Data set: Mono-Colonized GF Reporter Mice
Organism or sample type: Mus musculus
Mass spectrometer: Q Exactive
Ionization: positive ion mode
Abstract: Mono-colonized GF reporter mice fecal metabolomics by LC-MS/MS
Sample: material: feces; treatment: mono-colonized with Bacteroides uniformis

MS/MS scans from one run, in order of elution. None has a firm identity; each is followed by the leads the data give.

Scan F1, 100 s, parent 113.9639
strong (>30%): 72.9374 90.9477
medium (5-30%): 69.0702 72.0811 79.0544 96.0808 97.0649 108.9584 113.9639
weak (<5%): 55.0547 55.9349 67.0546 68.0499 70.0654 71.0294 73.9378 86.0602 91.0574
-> Probably not a sample metabolite as such: iron adduct ion, FeC2H4NO+.

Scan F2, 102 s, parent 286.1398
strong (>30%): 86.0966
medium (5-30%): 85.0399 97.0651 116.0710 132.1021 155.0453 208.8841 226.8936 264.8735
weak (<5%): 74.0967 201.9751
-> Ion C12H20N3O5+, likely [M+H]+ of C12H19N3O5; structure open.
Peaks: 85.0399 = C3H5N2O+; 86.0966 = C5H12N+; 97.0651 = C6H9O+; 116.0710 = C5H10NO2+; 132.1021 = C6H14NO2+; 155.0453 = C6H7N2O3+
Ranked candidates for C12H19N3O5 [M+H]+: CC(C)CC(NC(=O)CCC1NC(=O)NC1=O)C(=O)O 0.35; CCC(C)C(NC(=O)CCC1NC(=O)NC1=O)C(=O)O (in silico) 0.03; not listed 0.62

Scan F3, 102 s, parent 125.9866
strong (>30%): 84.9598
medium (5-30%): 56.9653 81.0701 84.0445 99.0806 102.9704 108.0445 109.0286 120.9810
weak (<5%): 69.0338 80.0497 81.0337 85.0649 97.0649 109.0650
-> Probably not a sample metabolite as such: calcium adduct ion, CaC3H4NO2+.

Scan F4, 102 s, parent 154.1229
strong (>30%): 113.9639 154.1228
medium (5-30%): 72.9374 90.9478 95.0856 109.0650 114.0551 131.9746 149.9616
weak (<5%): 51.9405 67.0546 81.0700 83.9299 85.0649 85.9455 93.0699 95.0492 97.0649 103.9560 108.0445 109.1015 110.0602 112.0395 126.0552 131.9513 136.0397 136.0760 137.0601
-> Composition C9H16NO+; not identified further. A better scan would help confirm this.

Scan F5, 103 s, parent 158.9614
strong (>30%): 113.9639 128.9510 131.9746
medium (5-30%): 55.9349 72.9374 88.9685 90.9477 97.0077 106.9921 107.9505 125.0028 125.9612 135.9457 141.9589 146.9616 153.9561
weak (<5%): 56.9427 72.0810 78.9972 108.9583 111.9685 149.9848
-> Reads as inorganic or metal-containing ion.

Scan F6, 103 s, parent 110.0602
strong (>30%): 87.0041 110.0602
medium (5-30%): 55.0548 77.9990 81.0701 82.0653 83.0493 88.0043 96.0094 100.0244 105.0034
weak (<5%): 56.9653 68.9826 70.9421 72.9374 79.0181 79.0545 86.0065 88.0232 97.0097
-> Best ion formula, uncertain: C6H8NO+. A better scan would help confirm this. Much of the strong signal is not assigned to this ion.

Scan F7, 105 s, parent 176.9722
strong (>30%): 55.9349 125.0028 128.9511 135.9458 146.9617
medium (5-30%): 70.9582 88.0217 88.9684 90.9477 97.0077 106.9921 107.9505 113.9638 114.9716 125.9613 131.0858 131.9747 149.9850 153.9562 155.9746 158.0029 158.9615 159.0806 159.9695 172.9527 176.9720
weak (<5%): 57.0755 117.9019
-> Reads as inorganic or metal-containing ion.

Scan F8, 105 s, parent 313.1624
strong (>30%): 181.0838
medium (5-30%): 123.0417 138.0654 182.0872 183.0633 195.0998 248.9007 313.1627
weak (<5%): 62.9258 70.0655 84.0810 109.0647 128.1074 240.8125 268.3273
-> Ion C14H26NaO6+, likely [M+Na]+ of C14H26O6; structure open.
Peaks: 109.0647 = C7H9O+; 123.0417 = C5H8NaO2+; 181.0838 = C8H14NaO3+; 183.0633 = C7H12NaO4+; 195.0998 = C9H16NaO3+; 313.1627 = C14H26NaO6+ precursor

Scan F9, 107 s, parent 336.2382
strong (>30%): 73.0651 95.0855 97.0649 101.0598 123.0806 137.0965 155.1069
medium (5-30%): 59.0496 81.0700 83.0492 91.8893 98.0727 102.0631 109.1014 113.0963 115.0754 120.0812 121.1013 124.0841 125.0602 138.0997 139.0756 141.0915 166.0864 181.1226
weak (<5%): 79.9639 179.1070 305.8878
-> Ion C16H34NO6+, likely [M+NH4]+ of C16H30O6; structure open.
Peaks: 59.0496 = C3H7O+; 73.0651 = C4H9O+; 81.0700 = C6H9+; 83.0492 = C5H7O+; 95.0855 = C7H11+; 97.0649 = C6H9O+; 101.0598 = C5H9O2+; 109.1014 = C8H13+; 113.0963 = C7H13O+; 115.0754 = C6H11O2+; 125.0602 = C7H9O2+; 137.0965 = C9H13O+; 139.0756 = C8H11O2+; 141.0915 = C8H13O2+; 155.1069 = C9H15O2+; 166.0864 = C9H12NO2+; 179.1070 = C11H15O2+; 181.1226 = C11H17O2+

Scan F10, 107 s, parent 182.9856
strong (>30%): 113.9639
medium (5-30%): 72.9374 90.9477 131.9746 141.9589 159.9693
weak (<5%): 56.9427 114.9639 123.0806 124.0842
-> Reads as inorganic or metal-containing ion.

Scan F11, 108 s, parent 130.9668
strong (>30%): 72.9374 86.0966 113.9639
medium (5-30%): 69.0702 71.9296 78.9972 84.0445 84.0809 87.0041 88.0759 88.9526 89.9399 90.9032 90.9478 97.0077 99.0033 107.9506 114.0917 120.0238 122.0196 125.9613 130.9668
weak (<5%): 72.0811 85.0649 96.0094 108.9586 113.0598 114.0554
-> Probably not a sample metabolite as such: iron adduct ion, FeC2H5NO2+.

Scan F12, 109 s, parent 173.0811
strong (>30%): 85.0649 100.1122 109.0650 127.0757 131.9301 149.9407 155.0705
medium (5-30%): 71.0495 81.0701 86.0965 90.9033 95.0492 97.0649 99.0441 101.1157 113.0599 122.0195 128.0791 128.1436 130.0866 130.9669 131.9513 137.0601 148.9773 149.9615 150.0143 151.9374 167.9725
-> Losses from the precursor: H2O to 155.0705, CH2O2 to 127.0757, C2H4O2 to 113.0599, CH2O2 + H2O to 109.0650. Fragments with one fitting formula: 155.0705 C8H11O3+, 127.0757 C7H11O2+, 113.0599 C6H9O2+, 109.0650 C7H9O+, 99.0441 C5H7O2+, 97.0649 C6H9O+, 95.0492 C6H7O+, 85.0649 C5H9O+, 81.0701 C6H9+, 71.0495 C4H7O+.

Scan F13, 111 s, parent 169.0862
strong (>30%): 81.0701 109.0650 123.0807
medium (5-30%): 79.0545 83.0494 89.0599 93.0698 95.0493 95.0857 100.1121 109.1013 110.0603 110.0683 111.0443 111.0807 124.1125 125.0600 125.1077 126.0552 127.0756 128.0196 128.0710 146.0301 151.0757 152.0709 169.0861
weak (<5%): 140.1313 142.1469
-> Ion C9H13O3+, likely [M+H]+ of C9H12O3; structure open.
Peaks: 79.0545 = C6H7+; 81.0701 = C6H9+; 83.0494 = C5H7O+; 89.0599 = C4H9O2+; 93.0698 = C7H9+; 95.0493 = C6H7O+; 95.0857 = C7H11+; 109.0650 = C7H9O+; 111.0443 = C6H7O2+; 111.0807 = C7H11O+; 125.0600 = C7H9O2+; 127.0756 = C7H11O2+; 151.0757 = C9H11O2+; 169.0861 = C9H13O3+ precursor
Ranked candidates for C9H12O3 [M+H]+: 3-methyl-2-(3-oxobutyl)-2H-furan-5-one, CC(=O)CCC1OC(=O)C=C1C 0.09; 3,5-dimethyl-5-(2-oxopropyl)furan-2-one, CC(=O)CC1(C)C=C(C)C(=O)O1 0.05; CC(=O)CCC1=C(C)COC1=O (in silico) 0.04; not listed 0.82

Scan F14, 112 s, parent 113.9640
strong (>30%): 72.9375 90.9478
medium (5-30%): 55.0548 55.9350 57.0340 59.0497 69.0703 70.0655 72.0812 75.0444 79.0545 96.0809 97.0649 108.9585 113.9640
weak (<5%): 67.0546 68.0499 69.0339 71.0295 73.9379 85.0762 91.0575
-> Probably not a sample metabolite as such: iron adduct ion, FeC2H4NO+.

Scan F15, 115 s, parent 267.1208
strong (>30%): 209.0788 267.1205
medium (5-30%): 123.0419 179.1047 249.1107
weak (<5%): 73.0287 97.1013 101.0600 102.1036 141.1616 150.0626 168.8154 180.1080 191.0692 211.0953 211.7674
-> Ion C12H20NaO5+, likely [M+Na]+ of C12H20O5; structure open.
Peaks: 73.0287 = C3H5O2+; 97.1013 = C7H13+; 101.0600 = C5H9O2+; 123.0419 = C5H8NaO2+; 179.1047 = C9H16NaO2+; 191.0692 = C9H12NaO3+; 209.0788 = C9H14NaO4+; 211.0953 = C9H16NaO4+; 249.1107 = C12H18NaO4+; 267.1205 = C12H20NaO5+ precursor

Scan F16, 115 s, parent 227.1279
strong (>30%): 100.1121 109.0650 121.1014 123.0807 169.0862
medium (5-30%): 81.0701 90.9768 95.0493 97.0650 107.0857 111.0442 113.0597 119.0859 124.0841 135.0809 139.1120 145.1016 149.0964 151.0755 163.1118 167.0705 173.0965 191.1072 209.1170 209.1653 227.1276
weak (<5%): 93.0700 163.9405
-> Ion C12H19O4+, likely [M+H]+ of C12H18O4; structure open.
Peaks: 81.0701 = C6H9+; 93.0700 = C7H9+; 95.0493 = C6H7O+; 97.0650 = C6H9O+; 107.0857 = C8H11+; 109.0650 = C7H9O+; 111.0442 = C6H7O2+; 113.0597 = C6H9O2+; 119.0859 = C9H11+; 135.0809 = C9H11O+; 139.1120 = C9H15O+; 145.1016 = C11H13+; 149.0964 = C10H13O+; 151.0755 = C9H11O2+; 163.1118 = C11H15O+; 167.0705 = C9H11O3+; 169.0862 = C9H13O3+; 173.0965 = C12H13O+; 191.1072 = C12H15O2+; 209.1170 = C12H17O3+; 227.1276 = C12H19O4+ precursor

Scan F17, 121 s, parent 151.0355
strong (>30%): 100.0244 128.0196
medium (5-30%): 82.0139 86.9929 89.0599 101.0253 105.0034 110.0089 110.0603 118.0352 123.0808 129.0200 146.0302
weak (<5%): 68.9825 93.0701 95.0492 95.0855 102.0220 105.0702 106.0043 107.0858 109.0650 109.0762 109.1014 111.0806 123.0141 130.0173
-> Probably not a sample metabolite as such: magnesium adduct ion, MgC5H7N2O2+.

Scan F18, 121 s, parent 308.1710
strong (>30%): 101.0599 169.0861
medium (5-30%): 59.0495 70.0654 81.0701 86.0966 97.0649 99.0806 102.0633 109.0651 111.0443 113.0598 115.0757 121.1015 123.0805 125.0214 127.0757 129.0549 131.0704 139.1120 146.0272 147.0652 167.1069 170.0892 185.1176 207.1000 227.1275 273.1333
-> Ion C13H26NO7+, likely [M+NH4]+ of C13H22O7; structure open.
Peaks: 59.0495 = C3H7O+; 81.0701 = C6H9+; 97.0649 = C6H9O+; 99.0806 = C6H11O+; 101.0599 = C5H9O2+; 109.0651 = C7H9O+; 111.0443 = C6H7O2+; 113.0598 = C6H9O2+; 115.0757 = C6H11O2+; 127.0757 = C7H11O2+; 129.0549 = C6H9O3+; 131.0704 = C6H11O3+; 139.1120 = C9H15O+; 147.0652 = C6H11O4+; 167.1069 = C10H15O2+; 169.0861 = C9H13O3+; 185.1176 = C10H17O3+; 227.1275 = C12H19O4+; 273.1333 = C13H21O6+

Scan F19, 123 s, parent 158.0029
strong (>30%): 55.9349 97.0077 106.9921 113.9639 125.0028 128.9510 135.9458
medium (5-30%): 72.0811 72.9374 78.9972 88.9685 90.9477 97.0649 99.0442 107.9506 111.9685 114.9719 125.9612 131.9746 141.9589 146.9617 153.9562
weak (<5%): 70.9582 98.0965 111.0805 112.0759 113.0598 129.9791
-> Reads as inorganic or metal-containing ion.
